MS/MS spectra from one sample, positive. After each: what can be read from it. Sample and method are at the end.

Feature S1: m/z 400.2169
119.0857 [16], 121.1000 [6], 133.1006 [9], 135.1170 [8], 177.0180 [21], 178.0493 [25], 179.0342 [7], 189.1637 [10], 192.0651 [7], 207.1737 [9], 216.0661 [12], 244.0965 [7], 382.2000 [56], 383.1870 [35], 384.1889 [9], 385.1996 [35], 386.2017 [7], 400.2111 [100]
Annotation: C23H30NO5+; most likely C23H29NO5 as [M+H]+. No structure assigned. Estimated probability 0.77. Retention 310 s.
Peaks: 400.2111 precursor; 383.1870 C23H27O5+ (NH3 lost); 382.2000 C23H28NO4+ (H2O lost); 244.0965 C14H14NO3+ (C9H16O2 lost); 216.0661 C12H10NO3+ (C11H20O2 lost); 207.1737 C14H23O+ (C9H7NO4 lost); 192.0651 C10H10NO3+; 189.1637 C14H21+; 179.0342 C9H7O4+; 178.0493 C9H8NO3+; 177.0180 C9H5O4+; 135.1170 C10H15+; 119.0857 C9H11+

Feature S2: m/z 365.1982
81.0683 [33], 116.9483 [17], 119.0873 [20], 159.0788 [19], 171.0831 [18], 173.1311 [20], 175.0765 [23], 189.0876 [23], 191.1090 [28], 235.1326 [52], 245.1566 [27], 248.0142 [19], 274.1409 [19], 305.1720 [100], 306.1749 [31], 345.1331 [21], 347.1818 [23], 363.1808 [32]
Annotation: Neutral losses: H2O to 347.1818, C2H4O2 to 305.1720. Retention 312 s.

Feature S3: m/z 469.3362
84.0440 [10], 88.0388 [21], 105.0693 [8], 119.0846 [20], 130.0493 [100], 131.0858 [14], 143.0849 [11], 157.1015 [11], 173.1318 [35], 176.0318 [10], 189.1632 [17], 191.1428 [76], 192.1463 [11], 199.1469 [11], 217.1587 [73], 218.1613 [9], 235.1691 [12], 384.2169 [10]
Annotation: Ion formula C30H45O4+; adduct and structure open. Estimated probability 0.94. Retention 318 s.
Peaks: 235.1691 C15H23O2+; 217.1587 C15H21O+; 199.1469 C15H19+; 191.1428 C13H19O+; 189.1632 C14H21+; 173.1318 C13H17+; 157.1015 C12H13+; 143.0849 C11H11+; 131.0858 C10H11+; 119.0846 C9H11+; 105.0693 C8H9+

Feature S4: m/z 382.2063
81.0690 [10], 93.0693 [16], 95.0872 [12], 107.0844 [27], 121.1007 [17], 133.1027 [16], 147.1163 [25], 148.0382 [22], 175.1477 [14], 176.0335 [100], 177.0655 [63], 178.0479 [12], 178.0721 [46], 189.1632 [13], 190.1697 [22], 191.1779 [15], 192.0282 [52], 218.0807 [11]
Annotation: Best ion formula, uncertain: C23H28NO4+. Estimated probability 0.59. Retention 320 s.
Peaks: 218.0807 C12H12NO3+ (C11H16O lost); 192.0282 C9H6NO4+ (C14H22 lost); 191.1779 C14H23+ (C9H5NO4 lost); 189.1632 C14H21+ (C9H7NO4 lost); 176.0335 C9H6NO3+; 175.1477 C13H19+; 148.0382 C8H6NO2+; 147.1163 C11H15+; 107.0844 C8H11+; 93.0693 C7H9+; 81.0690 C6H9+

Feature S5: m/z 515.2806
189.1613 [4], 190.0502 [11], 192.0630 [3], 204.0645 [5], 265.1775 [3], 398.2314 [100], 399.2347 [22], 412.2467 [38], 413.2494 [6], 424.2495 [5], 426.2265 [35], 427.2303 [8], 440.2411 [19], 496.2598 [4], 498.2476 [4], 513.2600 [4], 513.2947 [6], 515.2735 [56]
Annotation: C28H39N2O7+; most likely C28H38N2O7 as [M+H]+. No structure assigned. Estimated probability 0.73. Retention 321 s.
Peaks: 515.2735 precursor; 440.2411 C26H34NO5+ (C2H5NO2 lost); 426.2265 C25H32NO5+ (C3H7NO2 lost); 424.2495 C26H34NO4+ (C2H5NO3 lost); 412.2467 C25H34NO4+ (C3H5NO3 lost); 398.2314 C24H32NO4+ (C4H7NO3 lost); 204.0645 C11H10NO3+; 190.0502 C10H8NO3+

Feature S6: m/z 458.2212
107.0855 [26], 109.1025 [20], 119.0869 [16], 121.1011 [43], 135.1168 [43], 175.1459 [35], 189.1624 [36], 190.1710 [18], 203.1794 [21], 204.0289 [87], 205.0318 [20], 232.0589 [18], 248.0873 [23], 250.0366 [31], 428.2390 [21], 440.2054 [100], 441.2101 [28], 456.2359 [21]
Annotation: Best ion formula, uncertain: C25H32NO7+. Estimated probability 0.57. Retention 326 s.
Peaks: 440.2054 C25H30NO6+ (H2O lost); 232.0589 C12H10NO4+; 204.0289 C10H6NO4+; 203.1794 C15H23+; 190.1710 C14H22+•; 189.1624 C14H21+; 135.1168 C10H15+; 107.0855 C8H11+

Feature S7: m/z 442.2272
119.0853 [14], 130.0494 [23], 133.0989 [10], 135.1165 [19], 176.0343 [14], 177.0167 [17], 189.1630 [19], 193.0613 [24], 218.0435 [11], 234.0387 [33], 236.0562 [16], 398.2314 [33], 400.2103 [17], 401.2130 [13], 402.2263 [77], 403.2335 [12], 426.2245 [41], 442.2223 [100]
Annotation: Formula candidates: C25H32NO6+ 0.43. Neutral losses: C2H2O to 400.2103, CO2 to 398.2314. Fragments with one fitting formula: 135.1165 C10H15+, 130.0494 C5H8NO3+, 119.0853 C9H11+. Retention 329 s.

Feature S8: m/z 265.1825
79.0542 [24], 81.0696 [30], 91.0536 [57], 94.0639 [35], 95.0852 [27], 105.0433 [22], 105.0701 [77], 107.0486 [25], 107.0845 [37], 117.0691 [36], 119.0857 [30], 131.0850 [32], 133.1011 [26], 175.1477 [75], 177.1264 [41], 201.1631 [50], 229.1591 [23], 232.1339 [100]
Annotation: Ion formula C16H25O3+; adduct and structure open. Estimated probability 0.98. Retention 330 s.
Peaks: 229.1591 C16H21O+ (2 H2O lost); 201.1631 C15H21+ (CH2O2 + H2O lost); 177.1264 C12H17O+ (C4H8O2 lost); 175.1477 C13H19+ (C3H6O3 lost); 131.0850 C10H11+ (C6H14O3 lost); 119.0857 C9H11+ (C7H14O3 lost); 117.0691 C9H9+ (C7H16O3 lost); 107.0845 C8H11+ (C8H14O3 lost); 107.0486 C7H7O+ (C9H18O2 lost); 105.0701 C8H9+ (C8H16O3 lost); 95.0852 C7H11+ (C9H14O3 lost); 91.0536 C7H7+ (C9H18O3 lost); 81.0696 C6H9+ (C10H16O3 lost); 79.0542 C6H7+ (C10H18O3 lost)

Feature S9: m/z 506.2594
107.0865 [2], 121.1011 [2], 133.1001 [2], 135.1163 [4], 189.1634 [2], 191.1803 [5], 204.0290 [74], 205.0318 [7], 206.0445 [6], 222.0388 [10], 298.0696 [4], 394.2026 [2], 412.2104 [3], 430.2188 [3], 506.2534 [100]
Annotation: Formula candidates: C25H41NNaO6S+ 0.08. Fragments with one fitting formula: 135.1163 C10H15+. Retention 331 s.

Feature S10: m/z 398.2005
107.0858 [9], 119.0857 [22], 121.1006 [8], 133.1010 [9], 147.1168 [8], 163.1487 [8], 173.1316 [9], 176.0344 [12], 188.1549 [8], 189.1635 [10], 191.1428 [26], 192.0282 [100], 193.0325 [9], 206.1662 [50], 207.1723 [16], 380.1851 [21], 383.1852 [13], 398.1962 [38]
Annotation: Best ion formula, uncertain: C23H28NO5+. Class: Isoindoles and derivatives. Estimated probability 0.82. Retention 342 s.
Candidates for C23H27NO5 [M+H]+, with the chance of each: CC1CCC2C(C)(C)C(=O)CCC23Oc2c(c(O)cc4c2C(=O)NC4=O)CC13C, p=0.19; something else, p=0.81
Peaks: 398.1962 precursor; 380.1851 C23H26NO4+ (H2O lost); 206.1662 C14H22O+•; 192.0282 C9H6NO4+; 191.1428 C13H19O+; 189.1635 C14H21+; 176.0344 C9H6NO3+; 173.1316 C13H17+; 163.1487 C12H19+; 147.1168 C11H15+; 119.0857 C9H11+; 107.0858 C8H11+

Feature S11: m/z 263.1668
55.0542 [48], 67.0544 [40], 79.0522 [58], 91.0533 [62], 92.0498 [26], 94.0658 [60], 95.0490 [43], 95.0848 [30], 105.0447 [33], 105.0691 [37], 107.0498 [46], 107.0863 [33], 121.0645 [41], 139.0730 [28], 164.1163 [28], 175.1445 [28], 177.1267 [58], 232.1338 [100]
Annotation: Ion formula C16H23O3+; adduct and structure open. Estimated probability 0.96. Retention 347 s.
Peaks: 177.1267 C12H17O+ (C4H6O2 lost); 121.0645 C8H9O+ (C8H14O2 lost); 107.0863 C8H11+ (C8H12O3 lost); 107.0498 C7H7O+ (C9H16O2 lost); 105.0691 C8H9+ (C8H14O3 lost); 95.0848 C7H11+ (C9H12O3 lost); 95.0490 C6H7O+ (C10H16O2 lost); 91.0533 C7H7+ (C9H16O3 lost); 67.0544 C5H7+ (C11H16O3 lost); 55.0542 C4H7+

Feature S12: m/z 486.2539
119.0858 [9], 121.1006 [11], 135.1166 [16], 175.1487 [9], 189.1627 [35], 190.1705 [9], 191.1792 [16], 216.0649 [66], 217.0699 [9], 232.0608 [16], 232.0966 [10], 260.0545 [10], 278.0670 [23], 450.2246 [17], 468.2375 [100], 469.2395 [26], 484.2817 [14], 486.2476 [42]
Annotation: C27H36NO7+; most likely C27H35NO7 as [M+H]+. No structure assigned. Estimated probability 0.84. Retention 347 s.
Candidates for C27H35NO7 [M+H]+, with the chance of each: CC(=O)C(C(=O)O)N1Cc2c(cc(O)c3c2OC2(C3)C(C)CCC3C(C)(C)C(O)CCC32C)C1=O (in silico), p=0.13; something else, p=0.87
Peaks: 486.2476 precursor; 468.2375 C27H34NO6+ (H2O lost); 450.2246 C27H32NO5+ (2 H2O lost); 278.0670 C13H12NO6+; 260.0545 C13H10NO5+; 232.0966 C13H14NO3+; 232.0608 C12H10NO4+; 216.0649 C12H10NO3+; 191.1792 C14H23+; 189.1627 C14H21+; 175.1487 C13H19+; 135.1166 C10H15+; 119.0858 C9H11+

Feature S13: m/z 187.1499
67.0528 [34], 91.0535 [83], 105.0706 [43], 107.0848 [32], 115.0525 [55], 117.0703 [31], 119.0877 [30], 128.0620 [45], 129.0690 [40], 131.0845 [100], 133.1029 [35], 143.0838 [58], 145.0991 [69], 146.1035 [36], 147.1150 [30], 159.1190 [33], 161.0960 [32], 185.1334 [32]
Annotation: Neutral losses: C4H8 to 131.0845. Fragments with one fitting formula: 117.0703 C9H9+, 105.0706 C8H9+. Retention 360 s.

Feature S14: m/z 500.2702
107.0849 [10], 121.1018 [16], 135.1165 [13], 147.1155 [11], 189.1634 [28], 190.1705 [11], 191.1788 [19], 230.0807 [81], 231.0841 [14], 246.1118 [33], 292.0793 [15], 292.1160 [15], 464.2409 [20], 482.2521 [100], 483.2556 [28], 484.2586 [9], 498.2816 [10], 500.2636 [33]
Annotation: Best ion formula, uncertain: C28H38NO7+. Estimated probability 0.83. Retention 368 s.
Peaks: 500.2636 precursor; 482.2521 C28H36NO6+ (H2O lost); 464.2409 C28H34NO5+ (2 H2O lost); 292.1160 C15H18NO5+; 292.0793 C14H14NO6+; 246.1118 C14H16NO3+; 230.0807 C13H12NO3+; 191.1788 C14H23+; 190.1705 C14H22+•; 189.1634 C14H21+; 147.1155 C11H15+; 135.1165 C10H15+; 107.0849 C8H11+

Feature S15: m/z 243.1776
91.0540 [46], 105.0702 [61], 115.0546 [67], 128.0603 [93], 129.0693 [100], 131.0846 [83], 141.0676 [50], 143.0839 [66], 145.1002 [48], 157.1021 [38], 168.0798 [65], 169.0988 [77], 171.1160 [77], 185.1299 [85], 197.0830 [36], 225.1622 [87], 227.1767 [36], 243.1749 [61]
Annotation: Best ion formula, uncertain: C17H23O+. Retention 369 s.

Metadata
Organism: Stachybotrys
Acquired on: Xevo G2 Q-Tof
Treatment: SAHA (HDAC inhibitor)
Title: Stachybotrys at
